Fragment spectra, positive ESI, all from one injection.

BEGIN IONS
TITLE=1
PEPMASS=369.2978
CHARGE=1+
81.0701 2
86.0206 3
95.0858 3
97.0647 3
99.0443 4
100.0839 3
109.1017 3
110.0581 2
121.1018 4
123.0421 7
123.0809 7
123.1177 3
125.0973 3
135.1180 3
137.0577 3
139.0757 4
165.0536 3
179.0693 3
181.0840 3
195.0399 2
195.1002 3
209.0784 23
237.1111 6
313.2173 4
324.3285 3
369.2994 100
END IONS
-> Composition C20H42NaO4+; not identified further. This ion alone may not settle the call. Eluted at 11.4 min.

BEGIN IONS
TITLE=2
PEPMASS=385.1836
81.0700 7 C6H9+
95.0858 5 C7H11+
97.0647 6 C6H9O+
105.0546 4 C4H9O3+
121.0621 7 C6H10NaO+
123.0417 100 C5H8NaO2+
123.0809 7 C8H11O+
137.0573 45 C6H10NaO2+
138.0655 7
139.0733 5 C6H12NaO2+
163.0732 6 C8H12NaO2+
165.0515 5 C7H10NaO3+
171.0046 5
177.0884 15 C9H14NaO2+
179.0676 12 C8H12NaO3+
179.1051 6 C9H16NaO2+
181.0830 13 C8H14NaO3+
183.0629 9 C7H12NaO4+
193.0831 18 C9H14NaO3+
195.0994 7 C9H16NaO3+
197.0784 53 C8H14NaO4+
209.0787 11 C9H14NaO4+
211.0948 8 C9H16NaO4+
223.0936 5 C10H16NaO4+
225.0721 9
237.1096 69 C11H18NaO4+
251.1248 10 C12H20NaO4+
255.1190 12
269.1332 6
279.1183 6
287.1260 30
293.1350 8
311.1459 27 C14H24NaO6+ loss of C3H6O2
324.3260 8
357.3742 5
385.1834 83 precursor
END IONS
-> Ion formula probably C17H30NaO8+. Eluted at 11.4 min.

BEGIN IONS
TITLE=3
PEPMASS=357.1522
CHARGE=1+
111.0050 5 C3H4NaO3+
121.0622 5 C6H10NaO+
123.0417 61 C5H8NaO2+
137.0574 49 C6H10NaO2+
179.0676 5 C8H12NaO3+
181.0839 5 C8H14NaO3+
183.0630 5 C7H12NaO4+
193.0841 3
197.0781 33 C8H14NaO4+
197.1146 4
209.0784 100 C9H14NaO4+
213.1096 5 C9H18NaO4+
223.0947 8 C10H16NaO4+
237.1090 5 C11H18NaO4+
251.0894 9 C11H16NaO5+
253.1059 4
265.1040 15 C12H18NaO5+ loss of C3H8O3
267.1204 3
283.1151 28 C12H20NaO6+ loss of C3H6O2
357.1519 66 precursor
END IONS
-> Likely formula C15H26O8 ([M+Na]+, ion C15H26NaO8+). Eluted at 11.5 min.

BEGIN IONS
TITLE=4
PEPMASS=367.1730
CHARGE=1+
121.0624 8 C6H10NaO+
123.0417 51 C5H8NaO2+
123.0805 4 C8H11O+
125.0212 6 C4H6NaO3+
137.0572 30 C6H10NaO2+
146.9599 3
163.0741 4
179.0676 23 C8H12NaO3+
181.0834 9 C8H14NaO3+
193.0839 9 C9H14NaO3+
195.0983 8 C9H16NaO3+
207.1005 4
209.0784 18 C9H14NaO4+
221.0775 5
223.0943 11 C10H16NaO4+
235.0939 4 C11H16NaO4+
235.1309 5 C12H20NaO3+
237.1098 54 C11H18NaO4+
249.1078 7
253.1394 5
265.1416 8 C13H22NaO4+
271.0648 4
279.1576 8 C14H24NaO4+ loss of C3H4O3
293.1361 16 C14H22NaO5+ loss of C3H6O2
307.1513 9 C15H24NaO5+ loss of C2H4O2
307.1874 5
309.1302 10 C14H22NaO6+ loss of C3H6O
309.1652 5
342.3495 4
367.1727 100 precursor
END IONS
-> Likely formula C17H28O7 ([M+Na]+, ion C17H28NaO7+). Eluted at 11.5 min.

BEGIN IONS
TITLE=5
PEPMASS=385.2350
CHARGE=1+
81.0701 6 C6H9+
83.0858 10 C6H11+
93.0702 6 C7H9+
95.0854 10 C7H11+
97.0647 8 C6H9O+
97.1010 9 C7H13+
99.0444 7 C5H7O2+
108.8798 7
109.1009 10 C8H13+
121.1017 9 C9H13+
123.0417 60 C5H8NaO2+
123.0802 13 C8H11O+
137.0573 33 C6H10NaO2+
137.0965 6 C9H13O+
177.0895 6 C9H14NaO2+
179.0685 10 C8H12NaO3+
193.0839 11 C9H14NaO3+
195.1000 7 C9H16NaO3+
197.0780 23 C8H14NaO4+
209.0793 6 C9H14NaO4+
237.1095 36 C11H18NaO4+
255.1199 9
287.1262 6 C15H20NaO4+ loss of C7H14
311.1476 18
324.3287 6
339.3461 17
385.2338 100 precursor
END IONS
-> Likely formula C22H34O4 ([M+Na]+, ion C22H34NaO4+). Eluted at 11.5 min.

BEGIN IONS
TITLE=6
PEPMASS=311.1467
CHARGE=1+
81.0695 6 C6H9+
86.0183 5
93.0702 9 C7H9+
95.0858 11 C7H11+
97.0649 16 C6H9O+
107.0858 7 C8H11+
109.1016 7 C8H13+
113.0600 6 C6H9O2+
121.0624 7 C6H10NaO+
121.1010 6 C9H13+
123.0416 44 C5H8NaO2+
123.0804 23 C8H11O+
125.0962 5 C8H13O+
135.1165 6 C10H15+
137.0577 8 C6H10NaO2+
161.8524 5
179.0683 15 C8H12NaO3+
181.0835 17 C8H14NaO3+
193.0838 20 C9H14NaO3+
195.0980 7
207.0999 6 C10H16NaO3+
209.1161 6
223.0943 12 C10H16NaO4+ loss of C4H8O2
237.1100 58 C11H18NaO4+ loss of C3H6O2
253.1054 10 C11H18NaO5+ loss of C3H6O
253.1415 9 C12H22NaO4+ loss of C2H2O2
270.2791 6
311.1468 100 precursor
END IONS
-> Likely formula C14H24O6 ([M+Na]+, ion C14H24NaO6+). Eluted at 11.5 min.

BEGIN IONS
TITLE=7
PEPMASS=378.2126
85.1013 24 C6H13+
89.0598 100 C4H9O2+
95.0855 3
97.0648 11 C6H9O+
97.1013 3
99.0441 8 C5H7O2+
101.0597 4 C5H9O2+
107.0703 6 C4H11O3+
111.0803 5 C7H11O+
113.0596 4 C6H9O2+
115.0754 5 C6H11O2+
123.0801 3
133.0860 30 C6H13O3+
151.0965 79 C6H15O4+
361.3310 19
END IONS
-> Ion formula probably C17H32NO8+. Eluted at 11.7 min.

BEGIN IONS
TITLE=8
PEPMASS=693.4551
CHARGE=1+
83.0858 2 C6H11+
97.1008 3 C7H13+
109.1014 3 C8H13+
120.9839 2
123.0419 3 C5H8NaO2+
125.0965 6 C8H13O+
211.0940 15 C9H16NaO4+
227.1284 5 C12H19O4+
437.2153 6 C21H34NaO8+
505.3500 21 C28H50NaO6+
580.2001 2
676.6641 3
693.4541 100 precursor
END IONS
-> Ion formula probably C37H66NaO10+. Eluted at 11.7 min.

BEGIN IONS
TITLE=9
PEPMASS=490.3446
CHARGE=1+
249.0677 14 C13H14O3P+
305.1300 37 C17H22O3P+
361.1927 100 C21H30O3P+
417.2552 53 C25H38O3P+ loss of C4H11N
473.3179 39 C29H46O3P+ loss of NH3
END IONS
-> Ion formula probably C29H49NO3P+. Eluted at 11.9 min.
Possible structures for C29H45O3P [M+NH4]+ (probability): 30% bis(2,4-ditert-butylphenyl) methyl phosphite, COP(Oc1ccc(C(C)(C)C)cc1C(C)(C)C)Oc1ccc(C(C)(C)C)cc1C(C)(C)C; 11% CC(C)(C)c1ccc(OP(C)(=O)Oc2ccc(C(C)(C)C)cc2C(C)(C)C)c(C(C)(C)C)c1; 59% none of these

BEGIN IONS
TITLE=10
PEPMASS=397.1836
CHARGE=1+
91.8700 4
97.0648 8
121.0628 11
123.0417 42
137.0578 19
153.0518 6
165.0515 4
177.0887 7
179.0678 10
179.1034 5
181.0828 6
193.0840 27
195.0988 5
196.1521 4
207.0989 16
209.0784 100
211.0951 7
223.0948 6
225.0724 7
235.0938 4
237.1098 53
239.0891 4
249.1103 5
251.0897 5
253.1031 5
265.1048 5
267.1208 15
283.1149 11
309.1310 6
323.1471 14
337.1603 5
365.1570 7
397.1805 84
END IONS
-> Formula candidates: C18H30NaO8+, score 0.34. Eluted at 12.0 min.

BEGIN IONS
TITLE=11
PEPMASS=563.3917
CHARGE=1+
123.0414 12 C5H8NaO2+
137.0571 6 C6H10NaO2+
181.0842 2 C8H14NaO3+
193.0834 4 C9H14NaO3+
195.0988 2 C9H16NaO3+
197.0779 4 C8H14NaO4+
209.0786 4 C9H14NaO4+
225.1102 16 C10H18NaO4+
238.1213 2
267.1212 3 C12H20NaO5+
271.1165 3
281.1365 5 C13H22NaO5+
306.0278 2
339.2908 3
370.7764 2
554.1235 2
563.3920 100 precursor
END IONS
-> Ion formula probably C31H56NaO7+. This scan alone may not settle the call. Eluted at 12.0 min.

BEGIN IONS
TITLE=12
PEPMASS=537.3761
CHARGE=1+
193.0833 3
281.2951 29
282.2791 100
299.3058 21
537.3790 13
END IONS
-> Ion formula probably C29H54NaO7+. This ion alone may not settle the call. Some main peaks are unassigned, so the spectrum may be mixed. Eluted at 12.0 min.

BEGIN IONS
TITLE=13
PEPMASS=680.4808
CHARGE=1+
81.0701 4 C6H9+
95.0855 6 C7H11+
109.1012 26 C8H13+
155.1069 3
173.1171 8
327.0773 15 C18H16O4P+
383.1407 31 C22H24O4P+
383.2434 23
439.2034 61 C26H32O4P+
491.3734 35
495.2659 100 C30H40O4P+
551.3286 54 C34H48O4P+
607.3911 60 C38H56O4P+ loss of C4H11N
663.4541 37 C42H64O4P+ loss of NH3
END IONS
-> Likely Tris(2,4-di-tert-butylphenyl)phosphate, CC(C)(C)c1ccc(OP(=O)(Oc2ccc(C(C)(C)C)cc2C(C)(C)C)Oc2ccc(C(C)(C)C)cc2C(C)(C)C)c(C(C)(C)C)c1 or a close isomer (C42H63O4P, [M+NH4]+). Likely class: Organic phosphoric acids and derivatives. Eluted at 12.1 min.
Possible structures for C42H63O4P [M+NH4]+ (probability): 41% Tris(2,4-di-tert-butylphenyl)phosphate, CC(C)(C)c1ccc(OP(=O)(Oc2ccc(C(C)(C)C)cc2C(C)(C)C)Oc2ccc(C(C)(C)C)cc2C(C)(C)C)c(C(C)(C)C)c1; 59% none of these

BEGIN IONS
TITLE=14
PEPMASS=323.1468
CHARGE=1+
99.0439 1
109.1010 2 C8H13+
121.1011 1
123.0415 5 C5H8NaO2+
123.0807 2 C8H11O+
137.0574 2 C6H10NaO2+
159.9696 1
177.0891 5 C9H14NaO2+
179.0687 1 C8H12NaO3+
191.0679 1 C9H12NaO3+
193.0838 3 C9H14NaO3+
209.0784 4 C9H14NaO4+
219.0993 2 C11H16NaO3+
223.0940 1 C10H16NaO4+
235.1311 13 C12H20NaO3+ loss of C3H4O3
237.1094 2 C11H18NaO4+ loss of C4H6O2
249.1085 1
258.0212 1
263.1255 2 C13H20NaO4+ loss of C2H4O2
265.1048 31 C12H18NaO5+ loss of C3H6O
277.1405 2 C14H22NaO4+ loss of CH2O2
323.1469 100 precursor
END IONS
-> Likely formula C15H24O6 ([M+Na]+, ion C15H24NaO6+). Eluted at 12.1 min.

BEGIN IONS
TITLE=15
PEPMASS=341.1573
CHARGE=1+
79.0843 4
95.0619 5
109.1014 6 C8H13+
113.0600 5 C6H9O2+
123.0418 36 C5H8NaO2+
123.0804 8 C8H11O+
137.0574 21 C6H10NaO2+
137.0965 5 C9H13O+
138.0654 6
147.0031 8
179.0670 12 C8H12NaO3+
181.0842 6 C8H14NaO3+
183.0631 15 C7H12NaO4+
193.0833 21 C9H14NaO3+
197.0789 7 C8H14NaO4+
205.0448 15
207.0983 6 C10H16NaO3+
209.0793 24 C9H14NaO4+
211.0939 12 C9H16NaO4+
219.0993 6 C11H16NaO3+
235.1321 6 C14H19O3+
235.2068 5
237.1098 18 C11H18NaO4+
245.2842 5
253.1031 9
267.1202 7 C12H20NaO5+ loss of C3H6O2
341.1572 100 precursor
END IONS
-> Likely formula C15H26O7 ([M+Na]+, ion C15H26NaO7+). Eluted at 12.1 min.

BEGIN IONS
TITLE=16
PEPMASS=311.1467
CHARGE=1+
80.0238 3
97.0648 8 C6H9O+
99.0445 3 C5H7O2+
107.0855 5 C8H11+
109.1012 7 C8H13+
111.0803 5 C7H11O+
121.0624 7 C6H10NaO+
121.1018 3 C9H13+
123.0416 45 C5H8NaO2+
123.0805 9 C8H11O+
125.0208 11 C4H6NaO3+
137.0575 13 C6H10NaO2+
137.0958 3 C9H13O+
139.0751 3 C8H11O2+
142.0139 3
175.0341 33
179.0676 19 C8H12NaO3+
181.0837 24 C8H14NaO3+
181.9469 3
191.7849 3
193.0836 18 C9H14NaO3+
195.0985 5 C9H16NaO3+
206.9748 3
223.0939 9 C10H16NaO4+ loss of C4H8O2
237.1098 64 C11H18NaO4+ loss of C3H6O2
251.1244 3
253.1048 7 C11H18NaO5+ loss of C3H6O
253.1413 8 C12H22NaO4+ loss of C2H2O2
311.1464 100 precursor
END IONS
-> Likely formula C14H24O6 ([M+Na]+, ion C14H24NaO6+). Eluted at 12.2 min.

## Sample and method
Acquired on: Q Exactive
Sample metadata: run type: blank
Title: DOM - Patagonia Fjord
Tags: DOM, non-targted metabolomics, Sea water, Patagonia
